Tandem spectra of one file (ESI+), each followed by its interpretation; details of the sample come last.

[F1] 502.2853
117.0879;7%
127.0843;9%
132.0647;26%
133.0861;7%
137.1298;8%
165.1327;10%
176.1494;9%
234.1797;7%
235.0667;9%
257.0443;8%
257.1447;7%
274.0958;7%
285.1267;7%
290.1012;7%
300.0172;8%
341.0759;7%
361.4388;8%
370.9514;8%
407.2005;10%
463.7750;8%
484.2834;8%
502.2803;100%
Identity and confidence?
Fragments with one fitting formula: 133.0861 C6H13O3+, 132.0647 C5H10NO3+. No formula scored well. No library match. Retention time: 2.5 min.

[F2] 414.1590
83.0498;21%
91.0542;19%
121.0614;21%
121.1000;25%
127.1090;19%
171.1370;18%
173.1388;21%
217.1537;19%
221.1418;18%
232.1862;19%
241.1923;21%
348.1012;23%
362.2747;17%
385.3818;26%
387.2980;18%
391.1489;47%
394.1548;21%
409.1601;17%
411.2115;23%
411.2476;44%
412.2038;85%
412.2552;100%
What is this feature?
Fragments with one fitting formula: 173.1388 C7H17N4O+, 91.0542 C7H7+, 83.0498 C5H7O+. No formula scored well. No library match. Retention time: 5.2 min.

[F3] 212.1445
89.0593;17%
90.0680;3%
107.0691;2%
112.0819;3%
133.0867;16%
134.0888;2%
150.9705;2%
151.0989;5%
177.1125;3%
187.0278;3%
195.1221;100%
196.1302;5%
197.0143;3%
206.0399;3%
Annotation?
No formula scored well. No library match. Retention time: 1.5 min.

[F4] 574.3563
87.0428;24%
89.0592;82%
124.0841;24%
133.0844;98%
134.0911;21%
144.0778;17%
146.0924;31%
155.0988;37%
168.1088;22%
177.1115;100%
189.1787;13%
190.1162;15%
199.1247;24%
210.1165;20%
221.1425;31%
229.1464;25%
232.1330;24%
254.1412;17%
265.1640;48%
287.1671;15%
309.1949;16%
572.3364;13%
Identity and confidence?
Fragments with one fitting formula: 89.0592 C4H9O2+. No formula scored well. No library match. Retention time: 4.2 min.

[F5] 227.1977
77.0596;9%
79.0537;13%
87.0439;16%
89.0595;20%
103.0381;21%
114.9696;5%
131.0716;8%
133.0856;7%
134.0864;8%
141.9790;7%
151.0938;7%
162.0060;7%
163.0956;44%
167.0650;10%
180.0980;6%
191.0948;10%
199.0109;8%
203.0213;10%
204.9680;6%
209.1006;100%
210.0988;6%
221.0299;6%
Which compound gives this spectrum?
Fragments with one fitting formula: 77.0596 C3H9O2+. No formula scored well. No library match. Retention time: 1.6 min.

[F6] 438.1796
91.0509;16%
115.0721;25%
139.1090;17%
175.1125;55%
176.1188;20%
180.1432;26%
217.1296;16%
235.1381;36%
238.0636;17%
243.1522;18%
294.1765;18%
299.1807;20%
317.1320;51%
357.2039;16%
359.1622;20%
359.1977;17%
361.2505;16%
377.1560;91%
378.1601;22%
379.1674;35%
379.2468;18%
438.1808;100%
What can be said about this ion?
No formula scored well. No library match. Retention time: 4.4 min.

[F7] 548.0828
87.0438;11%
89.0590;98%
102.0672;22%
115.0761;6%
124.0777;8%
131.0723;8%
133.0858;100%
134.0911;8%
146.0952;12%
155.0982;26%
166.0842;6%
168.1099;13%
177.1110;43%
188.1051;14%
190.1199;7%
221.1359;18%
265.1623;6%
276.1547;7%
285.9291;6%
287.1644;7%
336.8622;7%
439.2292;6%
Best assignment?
Fragments with one fitting formula: 115.0761 C6H11O2+, 89.0590 C4H9O2+, 87.0438 C4H7O2+. No formula scored well. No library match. Retention time: 4.1 min.

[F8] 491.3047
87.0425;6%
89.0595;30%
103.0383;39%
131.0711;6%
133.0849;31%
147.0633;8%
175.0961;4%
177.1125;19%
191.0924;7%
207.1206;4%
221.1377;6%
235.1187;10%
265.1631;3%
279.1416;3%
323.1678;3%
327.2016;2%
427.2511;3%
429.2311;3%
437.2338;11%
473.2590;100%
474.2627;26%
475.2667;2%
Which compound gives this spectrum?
Fragments with one fitting formula: 103.0383 C4H7O3+, 89.0595 C4H9O2+. No formula scored well. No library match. Retention time: 2.9 min.

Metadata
Organism or sample type: Homo sapiens
Instrument: maXis
Study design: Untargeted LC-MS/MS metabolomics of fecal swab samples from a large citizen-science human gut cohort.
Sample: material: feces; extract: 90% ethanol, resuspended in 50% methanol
Study: AmericanGut3K dataset
Keywords: Fecal
Repository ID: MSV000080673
